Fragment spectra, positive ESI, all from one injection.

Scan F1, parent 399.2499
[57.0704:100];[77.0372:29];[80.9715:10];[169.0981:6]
[M+H]+ of C18H39O7P; a weak lead is Tri(butoxyethyl)phosphate, CCCCOCCOP(=O)(OCCOCCCC)OCCOCCCC or something close to it. (p = 0.64). RT 6.6 min.
Structure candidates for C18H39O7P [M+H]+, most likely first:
- Tri(butoxyethyl)phosphate, CCCCOCCOP(=O)(OCCOCCCC)OCCOCCCC (49%)
- other (51%)
Peak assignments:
- 57.0704 C4H9+
- 169.0981 C6H18O3P+

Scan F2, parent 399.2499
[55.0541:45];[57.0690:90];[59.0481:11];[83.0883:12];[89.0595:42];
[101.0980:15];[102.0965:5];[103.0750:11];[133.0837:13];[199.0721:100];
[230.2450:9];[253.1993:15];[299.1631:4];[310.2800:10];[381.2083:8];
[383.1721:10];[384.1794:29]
Likely Tri(butoxyethyl)phosphate, CCCCOCCOP(=O)(OCCOCCCC)OCCOCCCC (C18H39O7P, [M+H]+). Likely class: Organic phosphoric acids and derivatives. (p = 0.78). RT 6.6 min.
Structure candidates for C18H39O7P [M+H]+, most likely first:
- Tri(butoxyethyl)phosphate, CCCCOCCOP(=O)(OCCOCCCC)OCCOCCCC (78%)
- tris[2-(2-methylpropoxy)ethyl] phosphate, CC(C)COCCOP(=O)(OCCOCC(C)C)OCCOCC(C)C (4%)
- other (18%)
Peak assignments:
- 55.0541 C4H7+
- 57.0690 C4H9+ (*CCCC)
- 59.0481 C3H7O+
- 89.0595 C4H9O2+
- 103.0750 C5H11O2+
- 199.0721 C6H16O5P+
- 299.1631 C12H28O6P+ (*OP(=O)(OCCOCCCC)OCCOCCCC)

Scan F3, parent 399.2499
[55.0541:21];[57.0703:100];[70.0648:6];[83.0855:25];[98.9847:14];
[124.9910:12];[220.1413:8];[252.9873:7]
Tentatively Tri(butoxyethyl)phosphate, CCCCOCCOP(=O)(OCCOCCCC)OCCOCCCC (C18H39O7P, [M+H]+). (p = 0.62). RT 6.6 min.
Structure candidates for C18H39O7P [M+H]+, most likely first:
- Tri(butoxyethyl)phosphate, CCCCOCCOP(=O)(OCCOCCCC)OCCOCCCC (62%)
- tris[2-(2-methylpropoxy)ethyl] phosphate, CC(C)COCCOP(=O)(OCCOCC(C)C)OCCOCC(C)C (16%)
- other (22%)
Peak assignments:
- 55.0541 C4H7+
- 57.0703 C4H9+
- 83.0855 C6H11+
- 98.9847 H4O4P+

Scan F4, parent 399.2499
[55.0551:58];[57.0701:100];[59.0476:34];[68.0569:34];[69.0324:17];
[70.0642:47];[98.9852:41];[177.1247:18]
Low-mass fragments fit 70.0642 C4H8N+, 57.0701 C4H9+, 55.0551 C4H7+. Possible markers: 70.0642 (proline immonium). No confident formula. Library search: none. RT 6.6 min.

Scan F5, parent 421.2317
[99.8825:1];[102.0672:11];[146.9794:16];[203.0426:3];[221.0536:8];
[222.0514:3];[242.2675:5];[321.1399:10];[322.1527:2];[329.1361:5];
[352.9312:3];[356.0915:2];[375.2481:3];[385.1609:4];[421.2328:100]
Composition C18H39NaO7P+; not identified further. RT 6.6 min.

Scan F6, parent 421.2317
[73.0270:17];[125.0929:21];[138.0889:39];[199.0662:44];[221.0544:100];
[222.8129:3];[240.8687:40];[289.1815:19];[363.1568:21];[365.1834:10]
Tentatively Tri(butoxyethyl)phosphate, CCCCOCCOP(=O)(OCCOCCCC)OCCOCCCC (C18H39O7P, [M+Na]+). RT 6.6 min.

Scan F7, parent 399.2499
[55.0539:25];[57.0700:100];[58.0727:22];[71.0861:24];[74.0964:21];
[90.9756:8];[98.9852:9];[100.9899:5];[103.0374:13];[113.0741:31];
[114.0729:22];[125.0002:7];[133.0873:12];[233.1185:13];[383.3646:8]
[M+H]+ of C18H39O7P; a weak lead is Tri(butoxyethyl)phosphate, CCCCOCCOP(=O)(OCCOCCCC)OCCOCCCC or something close to it. (p = 0.67). RT 6.6 min.
Structure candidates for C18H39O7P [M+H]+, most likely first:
- Tri(butoxyethyl)phosphate, CCCCOCCOP(=O)(OCCOCCCC)OCCOCCCC (44%)
- other (56%)
Peak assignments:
- 55.0539 C4H7+
- 57.0700 C4H9+
- 71.0861 C5H11+
- 125.0002 C2H6O4P+

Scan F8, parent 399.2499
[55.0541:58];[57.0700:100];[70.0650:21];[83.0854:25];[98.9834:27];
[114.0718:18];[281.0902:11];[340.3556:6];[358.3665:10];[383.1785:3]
Low-mass fragments fit 83.0854 C6H11+, 70.0650 C4H8N+, 57.0700 C4H9+, 55.0541 C4H7+. Possible markers: 70.0650 (proline immonium). No confident formula. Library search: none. RT 6.7 min.

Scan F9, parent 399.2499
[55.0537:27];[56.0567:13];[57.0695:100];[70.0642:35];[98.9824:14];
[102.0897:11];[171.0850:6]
Low-mass fragments fit 70.0642 C4H8N+, 57.0695 C4H9+, 55.0537 C4H7+. Possible markers: 70.0642 (proline immonium). No confident formula. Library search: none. RT 6.7 min.

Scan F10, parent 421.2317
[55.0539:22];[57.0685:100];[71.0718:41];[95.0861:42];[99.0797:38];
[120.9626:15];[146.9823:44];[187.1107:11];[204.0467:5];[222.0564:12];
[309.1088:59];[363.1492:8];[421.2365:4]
Composition C18H39NaO7P+; not identified further. Likely class: Organic phosphoric acids and derivatives. This scan alone may not settle the call. (p = 0.97). RT 6.7 min.
Peak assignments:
- 55.0539 C4H7+
- 95.0861 C7H11+
- 99.0797 C6H11O+
- 146.9823 C2H5NaO4P+
- 187.1107 C13H15O+
- 309.1088 C10H23NaO7P+
- 421.2365 C18H39NaO7P+ (precursor)

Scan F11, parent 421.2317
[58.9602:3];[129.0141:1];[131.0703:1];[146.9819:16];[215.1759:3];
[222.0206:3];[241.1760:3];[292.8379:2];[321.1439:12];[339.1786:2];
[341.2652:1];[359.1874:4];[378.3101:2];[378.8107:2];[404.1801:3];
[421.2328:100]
Tentatively Tri(butoxyethyl)phosphate, CCCCOCCOP(=O)(OCCOCCCC)OCCOCCCC (C18H39O7P, [M+Na]+). Likely class: Organic phosphoric acids and derivatives. (p = 0.54). RT 6.7 min.
Structure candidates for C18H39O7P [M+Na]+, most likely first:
- Tri(butoxyethyl)phosphate, CCCCOCCOP(=O)(OCCOCCCC)OCCOCCCC (60%)
- 2-[2-(2-dodecoxyethoxy)ethoxy]ethyl dihydrogen phosphate, CCCCCCCCCCCCOCCOCCOCCOP(=O)(O)O (4%)
- other (36%)
Peak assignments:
- 131.0703 C6H11O3+
- 146.9819 C2H5NaO4P+
- 241.1760 C12H26NaO3+
- 321.1439 C12H27NaO6P+
- 341.2652 C18H38NaO4+ (HPO3 lost)
- 421.2328 C18H39NaO7P+ (precursor)

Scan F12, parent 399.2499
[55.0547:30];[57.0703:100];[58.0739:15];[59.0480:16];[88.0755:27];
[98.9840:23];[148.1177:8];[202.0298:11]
Likely Tri(butoxyethyl)phosphate, CCCCOCCOP(=O)(OCCOCCCC)OCCOCCCC (C18H39O7P, [M+H]+). Likely class: Organic phosphoric acids and derivatives. This scan alone may not settle the call. (p = 0.81). RT 6.7 min.
Structure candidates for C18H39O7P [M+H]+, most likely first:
- Tri(butoxyethyl)phosphate, CCCCOCCOP(=O)(OCCOCCCC)OCCOCCCC (81%)
- other (19%)
Peak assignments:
- 55.0547 C4H7+
- 57.0703 C4H9+ (*CCCC)
- 98.9840 H4O4P+

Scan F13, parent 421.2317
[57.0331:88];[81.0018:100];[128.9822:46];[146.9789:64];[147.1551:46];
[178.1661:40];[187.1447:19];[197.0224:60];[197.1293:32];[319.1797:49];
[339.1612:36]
Composition C18H39NaO7P+; not identified further. This scan alone may not settle the call. RT 6.7 min.

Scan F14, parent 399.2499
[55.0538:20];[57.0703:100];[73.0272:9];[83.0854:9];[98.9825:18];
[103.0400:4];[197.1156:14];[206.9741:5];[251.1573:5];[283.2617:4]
Likely Tri(butoxyethyl)phosphate, CCCCOCCOP(=O)(OCCOCCCC)OCCOCCCC (C18H39O7P, [M+H]+). Likely class: Organic phosphoric acids and derivatives. This scan alone may not settle the call. (p = 0.81). RT 6.7 min.
Structure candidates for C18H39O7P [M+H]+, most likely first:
- Tri(butoxyethyl)phosphate, CCCCOCCOP(=O)(OCCOCCCC)OCCOCCCC (81%)
- other (19%)
Peak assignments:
- 55.0538 C4H7+
- 57.0703 C4H9+ (*CCCC)
- 83.0854 C6H11+

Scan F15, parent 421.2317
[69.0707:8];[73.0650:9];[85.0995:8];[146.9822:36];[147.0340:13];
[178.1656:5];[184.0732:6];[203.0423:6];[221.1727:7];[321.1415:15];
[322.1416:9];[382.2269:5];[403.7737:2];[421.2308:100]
Tentatively Tri(butoxyethyl)phosphate, CCCCOCCOP(=O)(OCCOCCCC)OCCOCCCC (C18H39O7P, [M+Na]+). Likely class: Organic phosphoric acids and derivatives. (p = 0.54). RT 6.7 min.
Structure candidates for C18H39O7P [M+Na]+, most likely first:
- Tri(butoxyethyl)phosphate, CCCCOCCOP(=O)(OCCOCCCC)OCCOCCCC (61%)
- 2-[2-(2-dodecoxyethoxy)ethoxy]ethyl dihydrogen phosphate, CCCCCCCCCCCCOCCOCCOCCOP(=O)(O)O (4%)
- other (35%)
Peak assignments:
- 69.0707 C5H9+
- 73.0650 C4H9O+
- 146.9822 C2H5NaO4P+
- 184.0732 C9H12O4+•
- 321.1415 C12H27NaO6P+
- 421.2308 C18H39NaO7P+ (precursor)

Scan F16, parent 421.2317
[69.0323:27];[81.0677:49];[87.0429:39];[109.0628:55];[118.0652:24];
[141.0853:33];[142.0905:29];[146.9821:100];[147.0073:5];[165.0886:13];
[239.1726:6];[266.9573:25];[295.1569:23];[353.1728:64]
Tentatively Tri(butoxyethyl)phosphate, CCCCOCCOP(=O)(OCCOCCCC)OCCOCCCC (C18H39O7P, [M+Na]+). Likely class: Organic phosphoric acids and derivatives. This scan alone may not settle the call. (p = 0.51). RT 6.8 min.
Structure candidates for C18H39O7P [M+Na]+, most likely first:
- Tri(butoxyethyl)phosphate, CCCCOCCOP(=O)(OCCOCCCC)OCCOCCCC (57%)
- 2-[2-(2-dodecoxyethoxy)ethoxy]ethyl dihydrogen phosphate, CCCCCCCCCCCCOCCOCCOCCOP(=O)(O)O (4%)
- other (39%)
Peak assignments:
- 87.0429 C4H7O2+
- 109.0628 C5H10NaO+
- 146.9821 C2H5NaO4P+

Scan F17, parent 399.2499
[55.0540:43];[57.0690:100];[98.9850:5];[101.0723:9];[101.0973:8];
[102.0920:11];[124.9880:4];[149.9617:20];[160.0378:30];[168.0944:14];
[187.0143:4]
Likely Tri(butoxyethyl)phosphate, CCCCOCCOP(=O)(OCCOCCCC)OCCOCCCC (C18H39O7P, [M+H]+). Likely class: Organic phosphoric acids and derivatives. This scan alone may not settle the call. (p = 0.81). RT 6.8 min.
Structure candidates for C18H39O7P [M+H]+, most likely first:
- Tri(butoxyethyl)phosphate, CCCCOCCOP(=O)(OCCOCCCC)OCCOCCCC (81%)
- other (19%)
Peak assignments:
- 55.0540 C4H7+
- 57.0690 C4H9+ (*CCCC)
- 98.9850 H4O4P+

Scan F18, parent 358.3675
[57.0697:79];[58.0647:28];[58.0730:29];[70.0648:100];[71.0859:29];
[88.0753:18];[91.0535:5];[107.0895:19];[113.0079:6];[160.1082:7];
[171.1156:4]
Composition C22H48NO2+; not identified further. This scan alone may not settle the call. (p = 0.92). RT 6.8 min.
Peak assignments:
- 57.0697 C4H9+
- 58.0647 C3H8N+
- 70.0648 C4H8N+
- 71.0859 C5H11+
- 88.0753 C4H10NO+

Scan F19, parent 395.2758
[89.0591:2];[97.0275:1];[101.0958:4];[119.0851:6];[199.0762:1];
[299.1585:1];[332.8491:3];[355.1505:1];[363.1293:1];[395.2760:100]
Low-mass fragments fit 119.0851 C9H11+, 89.0591 C4H9O2+. Possible markers: 89.0591 (polyethylene glycol unit). No confident formula. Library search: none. RT 6.8 min.

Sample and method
MS platform: 6545 Q-TOF LC/MS
Method: methanol blank
Run type: blank
Project: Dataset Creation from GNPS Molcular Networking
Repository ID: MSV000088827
